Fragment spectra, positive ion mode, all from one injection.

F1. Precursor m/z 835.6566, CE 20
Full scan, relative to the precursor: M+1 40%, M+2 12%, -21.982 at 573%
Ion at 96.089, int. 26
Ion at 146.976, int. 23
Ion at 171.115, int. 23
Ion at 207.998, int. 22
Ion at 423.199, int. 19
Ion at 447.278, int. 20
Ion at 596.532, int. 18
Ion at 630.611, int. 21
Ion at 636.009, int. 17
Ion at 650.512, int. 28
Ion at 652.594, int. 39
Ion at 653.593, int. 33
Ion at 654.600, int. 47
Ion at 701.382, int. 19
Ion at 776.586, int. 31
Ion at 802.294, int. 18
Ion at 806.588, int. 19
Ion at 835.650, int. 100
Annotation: Losses from the precursor: C3H9N to 776.586. Retention time: 13.9 min.

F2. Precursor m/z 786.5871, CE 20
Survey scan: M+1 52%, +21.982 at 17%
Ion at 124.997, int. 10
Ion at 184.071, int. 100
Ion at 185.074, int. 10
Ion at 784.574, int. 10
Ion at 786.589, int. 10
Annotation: Best ion formula, uncertain: C44H85NO8P+. Likely class: Glycerophospholipids. A better scan would help confirm this. Retention time: 13.9 min.
Peaks:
- 184.071: C5H15NO4P+
- 786.589: C44H85NO8P+ precursor

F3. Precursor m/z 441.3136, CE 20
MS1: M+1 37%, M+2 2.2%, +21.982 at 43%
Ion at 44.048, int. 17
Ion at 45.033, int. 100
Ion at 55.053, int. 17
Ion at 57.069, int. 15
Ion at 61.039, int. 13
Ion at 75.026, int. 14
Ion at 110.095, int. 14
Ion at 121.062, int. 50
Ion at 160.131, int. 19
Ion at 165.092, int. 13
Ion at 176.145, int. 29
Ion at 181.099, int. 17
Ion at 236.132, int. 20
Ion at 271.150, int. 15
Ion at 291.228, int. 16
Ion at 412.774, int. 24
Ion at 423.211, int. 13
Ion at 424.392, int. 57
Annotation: Fragments with one fitting formula: 57.069 C4H9+, 55.053 C4H7+, 45.033 C2H5O+, 44.048 C2H6N+. Retention time: 13.9 min.

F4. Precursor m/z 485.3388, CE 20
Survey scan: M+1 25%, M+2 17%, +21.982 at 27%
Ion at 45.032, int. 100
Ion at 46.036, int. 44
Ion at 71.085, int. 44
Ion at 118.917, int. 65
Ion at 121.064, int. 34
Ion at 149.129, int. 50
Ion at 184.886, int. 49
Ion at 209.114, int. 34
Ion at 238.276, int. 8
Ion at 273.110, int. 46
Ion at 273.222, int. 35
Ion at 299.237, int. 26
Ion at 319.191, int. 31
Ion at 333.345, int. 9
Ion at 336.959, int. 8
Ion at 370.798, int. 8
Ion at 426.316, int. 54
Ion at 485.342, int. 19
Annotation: Fragments with one fitting formula: 71.085 C5H11+, 45.032 C2H5O+. Retention time: 13.9 min.

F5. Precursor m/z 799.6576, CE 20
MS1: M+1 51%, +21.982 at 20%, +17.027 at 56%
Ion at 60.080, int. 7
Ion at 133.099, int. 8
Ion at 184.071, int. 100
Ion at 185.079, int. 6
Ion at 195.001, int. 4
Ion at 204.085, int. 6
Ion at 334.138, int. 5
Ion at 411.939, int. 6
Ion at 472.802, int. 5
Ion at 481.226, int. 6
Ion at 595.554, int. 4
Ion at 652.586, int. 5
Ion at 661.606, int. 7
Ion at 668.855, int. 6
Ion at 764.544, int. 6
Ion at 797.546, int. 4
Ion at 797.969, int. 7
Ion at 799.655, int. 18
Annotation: Best ion formula, uncertain: C46H92N2O6P+. Retention time: 13.9 min.
Peaks:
- 60.080: C3H10N+
- 184.071: C5H15NO4P+
- 799.655: C46H92N2O6P+ precursor

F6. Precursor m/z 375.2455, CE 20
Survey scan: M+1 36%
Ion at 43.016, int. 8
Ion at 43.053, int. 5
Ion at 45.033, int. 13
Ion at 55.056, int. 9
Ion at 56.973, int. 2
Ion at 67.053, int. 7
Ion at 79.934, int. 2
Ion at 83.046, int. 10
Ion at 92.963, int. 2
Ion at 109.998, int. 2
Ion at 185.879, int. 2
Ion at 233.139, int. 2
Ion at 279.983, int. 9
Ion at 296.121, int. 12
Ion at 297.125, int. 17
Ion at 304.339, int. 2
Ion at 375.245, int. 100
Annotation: Fragments with one fitting formula: 45.033 C2H5O+, 43.053 C3H7+, 43.016 C2H3O+. Retention time: 13.9 min.

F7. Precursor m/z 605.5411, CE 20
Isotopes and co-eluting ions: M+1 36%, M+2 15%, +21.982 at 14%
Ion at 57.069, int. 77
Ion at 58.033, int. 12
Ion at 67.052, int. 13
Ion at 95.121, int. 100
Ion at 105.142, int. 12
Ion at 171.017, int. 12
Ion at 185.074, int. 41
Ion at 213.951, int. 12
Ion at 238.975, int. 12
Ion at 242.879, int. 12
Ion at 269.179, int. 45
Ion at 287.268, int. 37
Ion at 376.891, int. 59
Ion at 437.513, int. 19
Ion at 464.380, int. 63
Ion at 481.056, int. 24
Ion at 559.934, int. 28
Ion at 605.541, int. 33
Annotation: Composition C39H73O4+; not identified further. A better scan would help confirm this. Some main peaks are unassigned, so the spectrum may be mixed. Retention time: 13.9 min.

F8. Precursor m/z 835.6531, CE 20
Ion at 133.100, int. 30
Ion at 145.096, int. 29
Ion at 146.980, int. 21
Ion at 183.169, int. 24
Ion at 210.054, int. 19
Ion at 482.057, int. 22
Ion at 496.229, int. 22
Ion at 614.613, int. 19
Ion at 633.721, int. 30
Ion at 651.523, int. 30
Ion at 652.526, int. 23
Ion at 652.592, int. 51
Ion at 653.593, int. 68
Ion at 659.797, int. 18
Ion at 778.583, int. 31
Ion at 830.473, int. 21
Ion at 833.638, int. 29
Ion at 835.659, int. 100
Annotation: A weak lead: SM 42:2;O2, C47H93N2O6P, [M+Na]+. A better scan would help confirm this. The spectrum may be mixed. Retention time: 13.9 min.
Peaks:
- 133.100: C10H13+
- 633.721: C45H93+
- 835.659: C47H93N2NaO6P+ precursor

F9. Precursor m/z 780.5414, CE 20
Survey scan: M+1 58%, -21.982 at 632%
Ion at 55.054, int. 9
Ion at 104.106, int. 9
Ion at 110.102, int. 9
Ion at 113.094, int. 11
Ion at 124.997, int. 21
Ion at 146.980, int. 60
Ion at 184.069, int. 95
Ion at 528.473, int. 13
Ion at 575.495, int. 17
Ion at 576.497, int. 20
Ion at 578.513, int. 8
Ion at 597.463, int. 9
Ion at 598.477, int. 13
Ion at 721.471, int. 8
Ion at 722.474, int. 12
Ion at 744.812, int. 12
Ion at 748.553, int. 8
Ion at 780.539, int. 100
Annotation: Fragments with one fitting formula: 104.106 C5H14NO+, 55.054 C4H7+. Retention time: 13.9 min.

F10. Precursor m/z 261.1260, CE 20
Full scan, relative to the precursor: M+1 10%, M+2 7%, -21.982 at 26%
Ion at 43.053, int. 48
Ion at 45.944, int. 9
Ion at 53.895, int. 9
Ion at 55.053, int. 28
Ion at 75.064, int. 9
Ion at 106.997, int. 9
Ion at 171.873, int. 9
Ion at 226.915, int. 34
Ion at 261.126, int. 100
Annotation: Fragments with one fitting formula: 55.053 C4H7+, 43.053 C3H7+. Retention time: 13.9 min.

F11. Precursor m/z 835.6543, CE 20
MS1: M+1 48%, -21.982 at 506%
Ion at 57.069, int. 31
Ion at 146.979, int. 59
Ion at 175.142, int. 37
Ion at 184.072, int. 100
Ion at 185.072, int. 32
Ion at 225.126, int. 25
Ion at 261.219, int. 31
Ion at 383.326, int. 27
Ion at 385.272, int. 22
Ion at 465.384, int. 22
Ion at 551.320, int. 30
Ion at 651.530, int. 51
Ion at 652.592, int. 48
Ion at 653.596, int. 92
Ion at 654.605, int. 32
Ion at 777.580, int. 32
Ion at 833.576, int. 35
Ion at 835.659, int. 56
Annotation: Best ion formula, uncertain: C47H93N2NaO6P+. A better scan would help confirm this. Retention time: 13.9 min.
Peaks:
- 57.069: C4H9+
- 175.142: C8H19N2O2+
- 777.580: C43H83N2NaO6P+ loss of C4H10
- 835.659: C47H93N2NaO6P+ precursor

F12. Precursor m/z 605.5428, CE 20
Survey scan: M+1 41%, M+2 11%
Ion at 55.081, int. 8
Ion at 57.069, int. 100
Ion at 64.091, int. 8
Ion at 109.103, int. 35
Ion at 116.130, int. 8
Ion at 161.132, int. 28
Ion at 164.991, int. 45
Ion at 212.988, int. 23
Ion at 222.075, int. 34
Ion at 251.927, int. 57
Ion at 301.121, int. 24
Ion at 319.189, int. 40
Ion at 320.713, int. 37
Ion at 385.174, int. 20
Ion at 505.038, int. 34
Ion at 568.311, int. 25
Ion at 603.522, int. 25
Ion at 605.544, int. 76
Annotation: Composition C39H73O4+; not identified further. A better scan would help confirm this. Some main peaks are unassigned, so the spectrum may be mixed. Retention time: 13.9 min.

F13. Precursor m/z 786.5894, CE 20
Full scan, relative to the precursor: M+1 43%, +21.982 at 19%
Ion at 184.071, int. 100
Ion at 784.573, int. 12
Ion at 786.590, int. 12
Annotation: Best ion formula, uncertain: C44H85NO8P+. Likely class: Glycerophospholipids. A better scan would help confirm this. Retention time: 13.9 min.
Peaks:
- 184.071: C5H15NO4P+
- 786.590: C44H85NO8P+ precursor

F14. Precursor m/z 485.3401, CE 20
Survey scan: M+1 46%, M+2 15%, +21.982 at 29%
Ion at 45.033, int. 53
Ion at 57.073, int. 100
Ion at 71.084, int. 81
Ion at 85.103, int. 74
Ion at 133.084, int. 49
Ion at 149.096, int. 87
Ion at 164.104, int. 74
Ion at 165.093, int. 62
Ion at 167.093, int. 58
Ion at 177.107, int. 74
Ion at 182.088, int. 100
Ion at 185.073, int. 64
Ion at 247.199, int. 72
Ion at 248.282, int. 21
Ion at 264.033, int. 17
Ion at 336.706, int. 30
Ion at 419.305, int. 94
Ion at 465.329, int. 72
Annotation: Fragments with one fitting formula: 71.084 C5H11+, 45.033 C2H5O+. Retention time: 13.9 min.

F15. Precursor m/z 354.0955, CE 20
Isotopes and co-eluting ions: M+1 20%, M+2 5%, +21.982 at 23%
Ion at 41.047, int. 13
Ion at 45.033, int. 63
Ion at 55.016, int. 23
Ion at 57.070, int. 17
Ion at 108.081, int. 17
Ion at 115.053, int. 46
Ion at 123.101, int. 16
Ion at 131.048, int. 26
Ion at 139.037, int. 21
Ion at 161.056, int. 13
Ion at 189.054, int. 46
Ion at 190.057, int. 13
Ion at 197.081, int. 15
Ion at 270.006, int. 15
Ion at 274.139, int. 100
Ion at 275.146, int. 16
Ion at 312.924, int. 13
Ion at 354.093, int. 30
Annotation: Ion C16H20NO6S+, likely [M+H]+ of C16H19NO6S; structure open. A better scan would help confirm this. Retention time: 13.9 min.
Peaks:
- 45.033: C2H5O+
- 55.016: C3H3O+
- 57.070: C4H9+
- 108.081: C7H10N+
- 115.053: C9H7+
- 131.048: C9H7O+
- 139.037: C7H7O3+
- 189.054: C11H9O3+
- 197.081: C10H13O4+
- 270.006: C10H8NO6S+ loss of C6H12

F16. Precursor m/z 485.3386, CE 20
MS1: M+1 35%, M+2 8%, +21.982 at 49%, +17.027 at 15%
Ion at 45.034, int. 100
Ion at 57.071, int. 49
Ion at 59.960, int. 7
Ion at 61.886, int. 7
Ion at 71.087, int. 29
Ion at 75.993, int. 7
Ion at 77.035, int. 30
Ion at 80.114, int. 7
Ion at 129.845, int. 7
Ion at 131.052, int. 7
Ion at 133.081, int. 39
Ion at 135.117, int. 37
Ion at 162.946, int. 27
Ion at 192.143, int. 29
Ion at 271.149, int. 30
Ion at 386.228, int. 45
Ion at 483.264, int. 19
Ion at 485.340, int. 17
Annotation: Fragments with one fitting formula: 71.087 C5H11+, 57.071 C4H9+, 45.034 C2H5O+. Retention time: 13.9 min.

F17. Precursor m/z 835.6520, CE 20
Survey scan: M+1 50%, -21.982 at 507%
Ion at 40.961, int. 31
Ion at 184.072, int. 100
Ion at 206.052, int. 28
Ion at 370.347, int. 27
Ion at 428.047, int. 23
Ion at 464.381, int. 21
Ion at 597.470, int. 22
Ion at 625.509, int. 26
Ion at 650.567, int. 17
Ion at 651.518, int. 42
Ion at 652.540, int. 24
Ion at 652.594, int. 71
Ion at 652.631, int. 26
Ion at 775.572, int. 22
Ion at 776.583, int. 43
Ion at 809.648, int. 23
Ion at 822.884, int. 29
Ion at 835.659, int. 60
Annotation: Best ion formula, uncertain: C47H93N2NaO6P+. This ion alone may not settle the call. Retention time: 13.9 min.
Peaks:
- 370.347: C26H44N+
- 464.381: C25H55NO4P+
- 776.583: C44H84NNaO6P+ loss of C3H9N
- 835.659: C47H93N2NaO6P+ precursor

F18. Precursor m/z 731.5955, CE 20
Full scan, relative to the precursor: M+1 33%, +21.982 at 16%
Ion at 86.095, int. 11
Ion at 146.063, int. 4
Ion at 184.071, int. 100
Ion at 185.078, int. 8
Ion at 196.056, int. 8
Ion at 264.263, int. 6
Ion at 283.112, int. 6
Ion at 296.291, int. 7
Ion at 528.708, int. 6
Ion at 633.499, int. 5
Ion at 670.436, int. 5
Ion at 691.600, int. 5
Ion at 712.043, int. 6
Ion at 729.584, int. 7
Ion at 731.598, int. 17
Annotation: Composition C41H84N2O6P+; not identified further. Likely class: Sphingolipids. A better scan would help confirm this. Retention time: 13.9 min.
Peaks:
- 86.095: C5H12N+
- 184.071: C5H15NO4P+
- 296.291: C19H38NO+
- 633.499: C34H70N2O6P+ loss of C7H14
- 731.598: C41H84N2O6P+ precursor

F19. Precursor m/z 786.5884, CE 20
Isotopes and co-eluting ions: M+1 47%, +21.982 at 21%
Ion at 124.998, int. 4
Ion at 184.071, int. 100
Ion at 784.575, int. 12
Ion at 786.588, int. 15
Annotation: Best ion formula, uncertain: C44H85NO8P+. Likely class: Glycerophospholipids. A better scan would help confirm this. Retention time: 13.9 min.
Peaks:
- 124.998: C2H6O4P+
- 184.071: C5H15NO4P+
- 786.588: C44H85NO8P+ precursor

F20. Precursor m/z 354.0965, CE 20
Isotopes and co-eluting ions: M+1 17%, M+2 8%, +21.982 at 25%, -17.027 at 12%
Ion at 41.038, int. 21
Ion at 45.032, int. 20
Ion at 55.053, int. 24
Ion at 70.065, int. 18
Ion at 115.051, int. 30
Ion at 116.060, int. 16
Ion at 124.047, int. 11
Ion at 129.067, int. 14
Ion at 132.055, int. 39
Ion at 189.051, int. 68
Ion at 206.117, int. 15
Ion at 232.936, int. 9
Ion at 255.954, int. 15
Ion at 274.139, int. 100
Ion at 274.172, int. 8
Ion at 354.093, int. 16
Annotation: Composition C16H20NO6S+; not identified further. A better scan would help confirm this. Some main peaks are unassigned, so the spectrum may be mixed. Retention time: 13.9 min.

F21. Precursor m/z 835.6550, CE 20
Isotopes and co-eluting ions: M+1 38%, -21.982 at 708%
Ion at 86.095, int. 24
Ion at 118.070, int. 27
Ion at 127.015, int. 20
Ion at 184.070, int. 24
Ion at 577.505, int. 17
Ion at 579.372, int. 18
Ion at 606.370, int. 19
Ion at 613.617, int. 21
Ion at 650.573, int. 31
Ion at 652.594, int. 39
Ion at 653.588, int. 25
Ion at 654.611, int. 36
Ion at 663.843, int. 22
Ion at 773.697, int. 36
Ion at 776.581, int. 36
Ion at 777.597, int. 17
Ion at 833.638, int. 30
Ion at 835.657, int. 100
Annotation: A weak lead: SM 42:2;O2, C47H93N2O6P, [M+Na]+. A better scan would help confirm this. Retention time: 13.9 min.
Peaks:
- 86.095: C5H12N+
- 579.372: C31H57NaO6P+
- 776.581: C44H84NNaO6P+ loss of C3H9N
- 835.657: C47H93N2NaO6P+ precursor

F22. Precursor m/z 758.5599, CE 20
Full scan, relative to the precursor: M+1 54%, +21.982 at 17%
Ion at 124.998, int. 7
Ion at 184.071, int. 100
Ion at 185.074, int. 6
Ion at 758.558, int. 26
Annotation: Probably PC 34:2, C42H80NO8P, as [M+H]+. A better scan would help confirm this. Retention time: 13.9 min.
Peaks:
- 124.998: C2H6O4P+
- 184.071: C5H15NO4P+
- 758.558: C42H81NO8P+ precursor

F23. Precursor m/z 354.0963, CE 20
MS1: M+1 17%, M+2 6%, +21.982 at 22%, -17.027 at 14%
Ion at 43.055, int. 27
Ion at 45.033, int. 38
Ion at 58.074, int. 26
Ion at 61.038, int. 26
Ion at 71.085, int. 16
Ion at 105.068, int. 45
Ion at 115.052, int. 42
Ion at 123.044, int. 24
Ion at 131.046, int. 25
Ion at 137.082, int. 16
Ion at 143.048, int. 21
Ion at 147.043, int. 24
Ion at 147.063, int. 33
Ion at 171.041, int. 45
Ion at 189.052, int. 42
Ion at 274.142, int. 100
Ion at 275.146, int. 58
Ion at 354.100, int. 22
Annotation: Ion C16H20NO6S+, likely [M+H]+ of C16H19NO6S; structure open. A better scan would help confirm this. Retention time: 13.9 min.
Peaks:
- 43.055: C3H7+
- 45.033: C2H5O+
- 71.085: C5H11+
- 105.068: C8H9+
- 115.052: C9H7+
- 123.044: C7H7O2+
- 143.048: C10H7O+
- 147.043: C9H7O2+
- 147.063: C6H11O4+
- 189.052: C11H9O3+
- 274.142: C16H20NO3+ loss of SO3
- 354.100: C16H20NO6S+ precursor

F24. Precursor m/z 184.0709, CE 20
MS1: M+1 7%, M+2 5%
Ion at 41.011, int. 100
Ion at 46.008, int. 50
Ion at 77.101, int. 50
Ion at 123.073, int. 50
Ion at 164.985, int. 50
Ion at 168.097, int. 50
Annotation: Best ion formula, uncertain: C5H15NO4P+. A better scan would help confirm this. Some main peaks are unassigned, so the spectrum may be mixed. Retention time: 13.9 min.

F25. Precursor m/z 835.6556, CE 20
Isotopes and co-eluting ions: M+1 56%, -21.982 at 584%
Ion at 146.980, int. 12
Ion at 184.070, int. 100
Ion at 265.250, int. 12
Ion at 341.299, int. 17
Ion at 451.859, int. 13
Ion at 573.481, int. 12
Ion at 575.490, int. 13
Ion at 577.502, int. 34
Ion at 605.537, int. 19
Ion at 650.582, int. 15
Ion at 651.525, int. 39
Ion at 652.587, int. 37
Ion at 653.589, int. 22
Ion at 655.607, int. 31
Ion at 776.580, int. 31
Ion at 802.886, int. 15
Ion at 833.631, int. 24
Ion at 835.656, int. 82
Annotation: Best ion formula, uncertain: C47H93N2NaO6P+. A better scan would help confirm this. Retention time: 13.9 min.

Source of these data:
Species: Homo sapiens
Instrument: Bruker TIMS tof MS
Material: urine
Extract: FASP filtrate
Sample metadata: sample source: Urine; factor: Metabolite peak Area; chromatography: Reversed phase; Bruker Intensity Solo 1.8 C18-2 (2.1 × 100 mm 1.8 μm 90 Å)
Dataset: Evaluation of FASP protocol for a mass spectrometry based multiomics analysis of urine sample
